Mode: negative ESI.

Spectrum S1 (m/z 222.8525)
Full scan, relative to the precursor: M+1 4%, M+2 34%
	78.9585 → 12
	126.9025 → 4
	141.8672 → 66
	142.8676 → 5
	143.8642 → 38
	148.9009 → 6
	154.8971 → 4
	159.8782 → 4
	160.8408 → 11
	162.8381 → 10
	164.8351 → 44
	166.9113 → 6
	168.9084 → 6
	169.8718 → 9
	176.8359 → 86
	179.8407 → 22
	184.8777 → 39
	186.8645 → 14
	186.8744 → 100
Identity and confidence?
Reads as inorganic or metal-containing ion. (p = 0.80). Elutes at 1.9 min. Energy setting: 35.

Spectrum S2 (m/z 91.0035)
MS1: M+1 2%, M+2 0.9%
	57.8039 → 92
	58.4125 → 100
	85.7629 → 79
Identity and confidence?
Best ion formula, uncertain: C2H3O4-. A better scan would help confirm this. Some main peaks are unassigned, so the spectrum may be mixed. Elutes at 1.9 min. Energy setting: 35.

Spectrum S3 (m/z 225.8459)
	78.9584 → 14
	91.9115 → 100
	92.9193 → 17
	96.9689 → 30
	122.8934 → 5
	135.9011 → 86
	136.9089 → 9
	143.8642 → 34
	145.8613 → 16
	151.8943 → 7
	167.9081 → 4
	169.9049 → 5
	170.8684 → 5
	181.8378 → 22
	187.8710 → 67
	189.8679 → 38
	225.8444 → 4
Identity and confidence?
Reads as inorganic or metal-containing ion. (p = 0.80) The spectrum may be mixed. Elutes at 1.9 min. Energy setting: 35.

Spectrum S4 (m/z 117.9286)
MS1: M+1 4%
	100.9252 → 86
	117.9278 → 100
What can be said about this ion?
Reads as inorganic or metal-containing ion. A better scan would help confirm this. (p = 0.78). Elutes at 1.9 min. Energy setting: 35.

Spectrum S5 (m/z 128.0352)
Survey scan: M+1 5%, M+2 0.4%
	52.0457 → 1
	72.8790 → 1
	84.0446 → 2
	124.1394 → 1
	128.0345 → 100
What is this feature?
Best ion formula, uncertain: C5H6NO3-. Elutes at 1.9 min. Energy setting: 35.

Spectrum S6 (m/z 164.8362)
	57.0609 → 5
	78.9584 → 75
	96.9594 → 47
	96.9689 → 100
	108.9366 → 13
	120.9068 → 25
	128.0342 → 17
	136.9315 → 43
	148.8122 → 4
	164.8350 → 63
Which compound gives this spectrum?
Reads as inorganic or metal-containing ion. (p = 0.80) The spectrum may be mixed. Elutes at 1.9 min. Energy setting: 35.

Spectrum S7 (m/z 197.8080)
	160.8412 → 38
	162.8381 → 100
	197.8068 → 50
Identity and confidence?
Reads as inorganic or metal-containing ion. A better scan would help confirm this. (p = 0.75). Elutes at 1.9 min. Energy setting: 35.

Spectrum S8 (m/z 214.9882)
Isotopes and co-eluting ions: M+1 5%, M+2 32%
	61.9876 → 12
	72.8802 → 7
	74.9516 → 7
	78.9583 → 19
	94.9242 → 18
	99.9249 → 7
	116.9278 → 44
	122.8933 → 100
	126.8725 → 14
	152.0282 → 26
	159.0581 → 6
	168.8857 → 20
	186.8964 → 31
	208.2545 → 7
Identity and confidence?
Reads as inorganic or metal-containing ion. (p = 0.80). Elutes at 1.9 min. Energy setting: 35.

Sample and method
Organism or sample type: Homo sapiens
Mass spectrometer: Thermo Fusion Tribrid Orbitrap
Material: colon biopsy
Clinical group: non-IBD control
Treatment: none (non-IBD control)
Sample: chromatography: Reversed phase; ACQUITY UPLC CSH C18 (100 x 1 mm, 1.7 um); factor: Control
Project: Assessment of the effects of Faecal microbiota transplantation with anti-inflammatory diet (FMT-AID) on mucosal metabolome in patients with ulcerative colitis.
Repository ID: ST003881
